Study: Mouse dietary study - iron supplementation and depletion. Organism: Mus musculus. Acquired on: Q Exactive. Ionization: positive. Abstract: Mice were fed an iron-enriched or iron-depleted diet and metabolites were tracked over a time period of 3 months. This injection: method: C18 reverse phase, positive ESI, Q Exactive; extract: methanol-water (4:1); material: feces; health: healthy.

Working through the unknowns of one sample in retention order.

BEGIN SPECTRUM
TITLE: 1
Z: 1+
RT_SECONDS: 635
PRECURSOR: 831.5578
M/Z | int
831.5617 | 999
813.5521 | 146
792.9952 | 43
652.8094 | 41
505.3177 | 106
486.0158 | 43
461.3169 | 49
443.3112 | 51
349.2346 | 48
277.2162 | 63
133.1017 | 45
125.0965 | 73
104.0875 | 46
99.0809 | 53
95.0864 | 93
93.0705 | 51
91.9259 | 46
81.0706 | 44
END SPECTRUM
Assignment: Losses from the precursor: H2O to 813.5521. Fragments with one fitting formula: 133.1017 C10H13+, 99.0809 C6H11O+, 95.0864 C7H11+, 93.0705 C7H9+, 81.0706 C6H9+. Formula: undetermined. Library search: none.

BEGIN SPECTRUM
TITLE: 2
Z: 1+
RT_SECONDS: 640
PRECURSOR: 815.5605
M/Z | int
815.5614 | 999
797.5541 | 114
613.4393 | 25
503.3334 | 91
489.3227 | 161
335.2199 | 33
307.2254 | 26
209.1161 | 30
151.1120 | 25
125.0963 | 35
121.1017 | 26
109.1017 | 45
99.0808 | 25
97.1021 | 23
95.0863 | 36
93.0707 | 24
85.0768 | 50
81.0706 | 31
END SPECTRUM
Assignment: Losses from the precursor: H2O to 797.5541. Fragments with one fitting formula: 121.1017 C9H13+, 109.1017 C8H13+, 99.0808 C6H11O+, 97.1021 C7H13+, 95.0863 C7H11+, 93.0707 C7H9+, 85.0768 C4H9N2+, 81.0706 C6H9+. Formula: undetermined. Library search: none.

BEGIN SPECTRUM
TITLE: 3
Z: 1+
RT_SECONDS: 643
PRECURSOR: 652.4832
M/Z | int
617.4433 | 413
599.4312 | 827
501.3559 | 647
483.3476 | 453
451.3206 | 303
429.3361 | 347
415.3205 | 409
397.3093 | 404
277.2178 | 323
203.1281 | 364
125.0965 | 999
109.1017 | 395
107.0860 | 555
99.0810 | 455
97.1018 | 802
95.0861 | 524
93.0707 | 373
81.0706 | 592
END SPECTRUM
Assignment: Fragments with one fitting formula: 125.0965 C8H13O+, 109.1017 C8H13+, 107.0860 C8H11+, 99.0810 C6H11O+, 97.1018 C7H13+, 95.0861 C7H11+, 93.0707 C7H9+, 81.0706 C6H9+. Formula: undetermined. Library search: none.

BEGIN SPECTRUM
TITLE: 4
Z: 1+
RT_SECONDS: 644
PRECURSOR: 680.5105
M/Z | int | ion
627.4562 | 323 | 
307.2281 | 265 | C19H31O3+
203.1281 | 292 | C10H19O4+
193.1223 | 999 | C12H17O2+
151.1122 | 304 | C10H15O+
133.1013 | 362 | C10H13+
125.0965 | 747 | C8H13O+
121.1014 | 325 | C9H13+
109.1018 | 415 | C8H13+
107.0862 | 307 | C8H11+
99.0811 | 453 | C6H11O+
97.1018 | 373 | C7H13+
95.0863 | 386 | C7H11+
87.0923 | 359 | 
85.0765 | 388 | 
83.0862 | 382 | C6H11+
81.0706 | 532 | C6H9+
79.0550 | 273 | C6H7+
END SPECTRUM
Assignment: Tentative composition C39H70NO8+. Another ion of the same compound would help confirm this.

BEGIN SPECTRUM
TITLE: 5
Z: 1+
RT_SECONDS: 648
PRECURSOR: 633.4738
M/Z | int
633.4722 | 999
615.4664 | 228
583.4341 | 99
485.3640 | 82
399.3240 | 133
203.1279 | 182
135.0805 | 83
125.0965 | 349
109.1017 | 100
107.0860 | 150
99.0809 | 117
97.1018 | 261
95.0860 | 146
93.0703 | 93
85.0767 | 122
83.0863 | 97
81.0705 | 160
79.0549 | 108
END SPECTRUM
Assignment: Losses from the precursor: H2O to 615.4664. Fragments with one fitting formula: 125.0965 C8H13O+, 109.1017 C8H13+, 107.0860 C8H11+, 99.0809 C6H11O+, 97.1018 C7H13+, 95.0860 C7H11+, 93.0703 C7H9+, 85.0767 C4H9N2+, 83.0863 C6H11+, 81.0705 C6H9+, 79.0549 C6H7+. Ranked ion formulas (unconfirmed): C39H61N4O3+ (score 0.28, explains 96%). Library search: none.

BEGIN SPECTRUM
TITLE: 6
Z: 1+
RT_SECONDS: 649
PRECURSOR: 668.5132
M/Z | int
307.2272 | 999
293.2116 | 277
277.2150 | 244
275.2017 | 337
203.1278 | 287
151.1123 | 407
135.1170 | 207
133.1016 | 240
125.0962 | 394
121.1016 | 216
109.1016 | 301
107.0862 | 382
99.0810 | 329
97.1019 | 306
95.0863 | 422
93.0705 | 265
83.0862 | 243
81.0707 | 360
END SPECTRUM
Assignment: Fragments with one fitting formula: 151.1123 C10H15O+, 135.1170 C10H15+, 133.1016 C10H13+, 121.1016 C9H13+, 109.1016 C8H13+, 107.0862 C8H11+, 99.0810 C6H11O+, 97.1019 C7H13+, 95.0863 C7H11+, 93.0705 C7H9+, 83.0862 C6H11+, 81.0707 C6H9+. Ranked ion formulas (unconfirmed): C38H70NO8+ (score 0.24, explains 96%). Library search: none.

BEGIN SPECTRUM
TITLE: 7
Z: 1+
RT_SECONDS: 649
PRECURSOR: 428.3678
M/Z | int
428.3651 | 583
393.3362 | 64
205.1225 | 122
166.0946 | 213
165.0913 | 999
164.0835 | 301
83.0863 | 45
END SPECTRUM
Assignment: Formula: undetermined. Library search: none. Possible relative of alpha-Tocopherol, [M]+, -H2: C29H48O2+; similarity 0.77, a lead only.

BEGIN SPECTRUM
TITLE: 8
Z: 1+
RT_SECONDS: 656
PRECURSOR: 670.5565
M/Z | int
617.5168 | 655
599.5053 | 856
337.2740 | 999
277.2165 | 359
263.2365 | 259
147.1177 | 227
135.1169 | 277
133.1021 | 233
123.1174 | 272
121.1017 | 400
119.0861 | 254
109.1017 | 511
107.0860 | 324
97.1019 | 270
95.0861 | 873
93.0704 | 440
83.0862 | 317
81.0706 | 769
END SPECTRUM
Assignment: Fragments with one fitting formula: 147.1177 C11H15+, 135.1169 C10H15+, 133.1021 C10H13+, 123.1174 C9H15+, 121.1017 C9H13+, 119.0861 C9H11+, 109.1017 C8H13+, 107.0860 C8H11+, 97.1019 C7H13+, 95.0861 C7H11+, 93.0704 C7H9+, 83.0862 C6H11+, 81.0706 C6H9+. Formula: undetermined. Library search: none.

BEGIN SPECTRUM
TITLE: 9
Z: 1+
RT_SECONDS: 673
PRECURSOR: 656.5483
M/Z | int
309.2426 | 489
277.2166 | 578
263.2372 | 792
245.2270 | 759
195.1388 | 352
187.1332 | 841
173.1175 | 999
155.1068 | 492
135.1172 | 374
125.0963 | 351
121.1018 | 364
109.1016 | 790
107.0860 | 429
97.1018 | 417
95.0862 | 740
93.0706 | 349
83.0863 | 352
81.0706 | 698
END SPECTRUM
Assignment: Ranked ion formulas (unconfirmed): C38H74NO7+ (score 0.63, explains 100%). If right, neutral C38H73NO7, [M+H]+. Assuming C38H74NO7+: peaks explained: 309.2426 C19H33O3+, 277.2166 C18H29O2+, 263.2372 C18H31O+, 245.2270 C18H29+, 195.1388 C12H19O2+, 187.1332 C10H19O3+, 173.1175 C9H17O3+, 155.1068 C9H15O2+, 135.1172 C10H15+, 125.0963 C8H13O+, 121.1018 C9H13+, 109.1016 C8H13+, 107.0860 C8H11+, 97.1018 C7H13+, 95.0862 C7H11+, 93.0706 C7H9+, 83.0863 C6H11+, 81.0706 C6H9+. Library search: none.

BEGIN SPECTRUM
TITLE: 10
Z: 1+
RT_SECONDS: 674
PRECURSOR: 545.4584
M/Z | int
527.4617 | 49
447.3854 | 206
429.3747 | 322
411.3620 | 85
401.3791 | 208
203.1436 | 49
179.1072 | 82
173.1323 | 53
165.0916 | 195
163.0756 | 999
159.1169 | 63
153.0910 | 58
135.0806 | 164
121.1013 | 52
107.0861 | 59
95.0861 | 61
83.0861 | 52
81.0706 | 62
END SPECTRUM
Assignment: Ranked ion formulas (unconfirmed): C35H61O4+ (score 0.77, explains 97%). Assuming C35H61O4+: assigned ions: 447.3854 C29H51O3+, 429.3747 C29H49O2+, 411.3620 C29H47O+, 401.3791 C28H49O+, 203.1436 C14H19O+, 179.1072 C11H15O2+, 173.1323 C13H17+, 165.0916 C10H13O2+, 163.0756 C10H11O2+, 159.1169 C12H15+, 153.0910 C9H13O2+, 135.0806 C9H11O+, 121.1013 C9H13+, 107.0861 C8H11+, 95.0861 C7H11+, 83.0861 C6H11+, 81.0706 C6H9+. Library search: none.

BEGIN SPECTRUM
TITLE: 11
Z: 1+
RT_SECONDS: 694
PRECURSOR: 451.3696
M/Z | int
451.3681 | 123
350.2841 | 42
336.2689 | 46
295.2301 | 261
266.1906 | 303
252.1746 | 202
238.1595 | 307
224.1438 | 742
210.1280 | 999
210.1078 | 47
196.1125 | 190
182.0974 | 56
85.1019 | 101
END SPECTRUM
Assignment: Ranked ion formulas (unconfirmed): C30H47N2O+ (score 0.85, explains 89%). If right, neutral C30H46N2O, [M+H]+. Assuming C30H47N2O+: assigned ions: 350.2841 C25H36N+, 336.2689 C24H34N+, 266.1906 C19H24N+, 252.1746 C18H22N+, 238.1595 C17H20N+, 224.1438 C16H18N+, 210.1280 C15H16N+, 196.1125 C14H14N+, 182.0974 C13H12N+, 85.1019 C6H13+. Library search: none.

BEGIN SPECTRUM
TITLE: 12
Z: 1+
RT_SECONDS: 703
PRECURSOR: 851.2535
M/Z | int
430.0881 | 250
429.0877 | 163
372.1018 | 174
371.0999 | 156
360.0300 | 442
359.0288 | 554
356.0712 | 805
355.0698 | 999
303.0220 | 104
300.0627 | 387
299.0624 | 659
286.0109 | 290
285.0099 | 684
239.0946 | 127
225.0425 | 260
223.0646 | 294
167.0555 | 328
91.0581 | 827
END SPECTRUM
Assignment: Likely siloxane background ion.

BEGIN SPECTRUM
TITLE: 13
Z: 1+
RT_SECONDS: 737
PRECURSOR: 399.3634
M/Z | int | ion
399.3626 | 999 | precursor
381.3510 | 132 | 
163.1120 | 43 | C11H15O+
149.1324 | 41 | C11H17+
145.1020 | 39 | C11H13+
135.1169 | 41 | C10H15+
123.0808 | 73 | C8H11O+
121.1012 | 45 | C9H13+
109.1019 | 53 | C8H13+
109.0653 | 875 | C7H9O+
97.1016 | 46 | C7H13+
97.0654 | 949 | C6H9O+
95.0862 | 81 | C7H11+
83.0862 | 46 | C6H11+
83.0499 | 61 | C5H7O+
81.0706 | 80 | C6H9+
END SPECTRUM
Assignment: [M+H]+ of C28H46O; best candidate, uncertain: campest-4-en-3-one, CC(C)C(C)CCC(C)C1CCC2C3CCC4=CC(=O)CCC4(C)C3CCC12C. Likely class: Steroids and steroid derivatives.
Candidates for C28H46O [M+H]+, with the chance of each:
  70% campest-4-en-3-one, CC(C)C(C)CCC(C)C1CCC2C3CCC4=CC(=O)CCC4(C)C3CCC12C
  3% CCC(C)CCCC(C)C1CCC2C3CCC4=CC(=O)CCC4(C)C3CCC12C
  27% none of these

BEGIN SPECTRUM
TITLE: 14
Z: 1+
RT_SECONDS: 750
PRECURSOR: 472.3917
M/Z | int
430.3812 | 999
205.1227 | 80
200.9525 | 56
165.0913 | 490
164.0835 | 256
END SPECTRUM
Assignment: Losses from the precursor: C2H2O to 430.3812. Ranked ion formulas (unconfirmed): C27H55NO3P+ (score 0.29, explains 92%); C29H50N3O2+ (score 0.11, explains 92%). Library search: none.

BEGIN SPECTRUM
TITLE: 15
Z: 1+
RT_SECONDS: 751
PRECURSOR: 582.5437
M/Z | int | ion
582.5396 | 96 | 
564.5356 | 999 | C36H70NO3+ (loss of H2O)
546.5244 | 156 | C36H68NO2+ (loss of 2 H2O)
318.2993 | 131 | 
300.2900 | 442 | C18H38NO2+
282.2793 | 621 | C18H36NO+
270.2787 | 75 | 
265.2529 | 132 | C18H33O+
264.2690 | 439 | C18H34N+
252.2682 | 57 | C17H34N+
135.1172 | 60 | C10H15+
121.1015 | 54 | C9H13+
109.1019 | 61 | C8H13+
97.1018 | 48 | C7H13+
95.0861 | 111 | C7H11+
93.0703 | 52 | C7H9+
83.0861 | 70 | C6H11+
81.0706 | 120 | C6H9+
END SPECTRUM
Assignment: A weak lead: Cer 36:1;O3, C36H71NO4, [M+H]+.

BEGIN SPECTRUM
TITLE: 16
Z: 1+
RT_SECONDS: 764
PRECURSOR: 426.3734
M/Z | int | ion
426.3732 | 999 | precursor
385.3478 | 39 | C27H45O+ (loss of C2H3N)
384.3629 | 380 | C27H46N+ (loss of C2H2O)
367.3363 | 338 | C27H43+ (loss of C2H5NO)
255.2098 | 50 | 
218.1540 | 45 | C14H20NO+
213.1643 | 37 | C16H21+
173.1324 | 56 | C13H17+
161.1327 | 70 | C12H17+
159.1171 | 253 | C12H15+
147.1171 | 48 | C11H15+
145.1016 | 49 | C11H13+
135.1174 | 38 | C10H15+
133.1013 | 31 | C10H13+
109.1017 | 36 | C8H13+
95.0861 | 85 | C7H11+
83.0862 | 32 | C6H11+
81.0706 | 50 | C6H9+
END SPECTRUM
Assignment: Tentative composition C29H48NO+. Likely class: Steroids and steroid derivatives.
Candidates, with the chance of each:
  7% CC(=O)NC1CCC2(C)C(=CC=C3C2CCC2(C)C3CCC2C(C)CCCC(C)C)C1 as [M+H]+
  4% CC(=O)NC1CC2C3CCC(C(C)CCCC(C)C)C3(C)CCC2C2(C)CCC(O)CC12O as [M+H-2H2O]+
  89% none of these

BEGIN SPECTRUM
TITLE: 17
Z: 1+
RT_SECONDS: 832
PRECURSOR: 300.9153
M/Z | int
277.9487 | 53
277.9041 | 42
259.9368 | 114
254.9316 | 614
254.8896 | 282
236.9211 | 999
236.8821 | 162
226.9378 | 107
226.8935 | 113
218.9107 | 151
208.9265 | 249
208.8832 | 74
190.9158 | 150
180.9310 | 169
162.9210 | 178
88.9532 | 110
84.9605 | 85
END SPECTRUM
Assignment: Likely inorganic or metal-containing ion.
